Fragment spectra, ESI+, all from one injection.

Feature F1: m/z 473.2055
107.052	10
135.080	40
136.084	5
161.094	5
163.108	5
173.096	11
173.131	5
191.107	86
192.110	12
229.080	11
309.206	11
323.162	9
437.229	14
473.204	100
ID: [M+Na]+ of C25H35ClO5; a weak lead is CCCCOCC(O)COc1ccc(C(C)(C)c2ccc(OCC(O)CCl)cc2)cc1 or something close to it. Likely class: Benzene and substituted derivatives. (p = 0.51). RT 345 s.
Candidates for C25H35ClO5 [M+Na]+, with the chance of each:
CCCCOCC(O)COc1ccc(C(C)(C)c2ccc(OCC(O)CCl)cc2)cc1 (0.43)
something else (0.57)
Peak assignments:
m/z 135.080 C9H11O+
m/z 161.094 C9H14NaO+
m/z 173.096 C12H13O+
m/z 173.131 C13H17+
m/z 191.107 C12H15O2+
m/z 309.206 C18H29O4+ loss of C7H6ClNaO
m/z 437.229 C25H34NaO5+ loss of HCl
m/z 473.204 C25H35ClNaO5+ (precursor)

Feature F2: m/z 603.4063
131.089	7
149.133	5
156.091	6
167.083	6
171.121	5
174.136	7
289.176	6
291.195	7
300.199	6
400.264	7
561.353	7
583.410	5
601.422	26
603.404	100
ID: Tentative composition C30H60NaO10+. Another ion of the same compound would help confirm this. RT 296 s.

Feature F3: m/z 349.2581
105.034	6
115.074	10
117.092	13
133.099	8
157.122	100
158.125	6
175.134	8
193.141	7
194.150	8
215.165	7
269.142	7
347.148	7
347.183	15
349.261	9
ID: Tentative composition C18H37O6+. (p = 0.63). RT 198 s.
Peak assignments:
m/z 105.034 C7H5O+
m/z 115.074 C6H11O2+
m/z 117.092 C6H13O2+
m/z 157.122 C9H17O2+ loss of C9H20O4
m/z 175.134 C9H19O3+ loss of C9H18O3
m/z 215.165 C12H23O3+ loss of C6H14O3
m/z 349.261 C18H37O6+ (precursor)

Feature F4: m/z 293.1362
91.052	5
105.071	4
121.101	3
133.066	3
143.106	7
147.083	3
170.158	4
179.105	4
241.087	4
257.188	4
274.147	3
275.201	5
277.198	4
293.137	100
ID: Tentative composition C14H22NaO5+. RT 178 s.

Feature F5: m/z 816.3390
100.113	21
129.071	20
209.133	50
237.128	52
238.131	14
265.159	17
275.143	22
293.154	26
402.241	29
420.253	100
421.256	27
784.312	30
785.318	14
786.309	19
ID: Losses from the precursor: CH4O to 784.312. Low-mass fragments fit 129.071 C10H9+, 100.113 C6H14N+. Formula: undetermined. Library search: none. RT 358 s.

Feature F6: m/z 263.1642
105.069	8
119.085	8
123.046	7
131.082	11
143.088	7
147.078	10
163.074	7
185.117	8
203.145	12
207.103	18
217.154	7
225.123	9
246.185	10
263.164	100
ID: Ion formula C16H23O3+; adduct and structure open. A better scan would help confirm this. RT 196 s.

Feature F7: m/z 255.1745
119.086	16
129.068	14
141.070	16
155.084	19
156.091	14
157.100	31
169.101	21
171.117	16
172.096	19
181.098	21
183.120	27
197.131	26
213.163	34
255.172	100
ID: Losses from the precursor: C2H2O to 213.163. Low-mass fragments fit 171.117 C13H15+, 169.101 C13H13+, 141.070 C11H9+, 119.086 C9H11+. Formula: undetermined. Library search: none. RT 222 s.

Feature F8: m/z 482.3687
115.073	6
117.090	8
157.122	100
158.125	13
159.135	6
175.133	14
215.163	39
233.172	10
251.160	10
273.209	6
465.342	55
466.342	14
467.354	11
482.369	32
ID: Losses from the precursor: NH3 to 465.342. Formula: undetermined. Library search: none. RT 231 s.

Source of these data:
Source: Cyanobacteria
Mass spectrometer: maXis
Study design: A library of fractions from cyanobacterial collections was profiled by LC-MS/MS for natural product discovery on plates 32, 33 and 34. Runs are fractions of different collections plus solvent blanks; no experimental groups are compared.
Project: Cyanobacteria Plate 32 33 34
